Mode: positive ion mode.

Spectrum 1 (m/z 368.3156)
366.2293 | 48
351.3022 | 78
350.3041 | 415 = C22H40NO2+ loss of H2O
333.2977 | 312
332.2943 | 999 = C22H38NO+ loss of 2 H2O
Call: C22H42NO3+; most likely C22H41NO3 as [M+H]+. No structure assigned. Estimated probability 0.77. Retention time: 18.4 min.

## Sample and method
Species: Bacteria (unidentified marine isolate)
Mass spectrometer: micrOTOF-Q II
Sample metadata: insecticidal activity class: C; material: bacterial culture extract; method: C18 reverse phase, ESI positive, micrOTOF-Q II; extract: ethyl acetate; medium: A1 liquid medium
Study: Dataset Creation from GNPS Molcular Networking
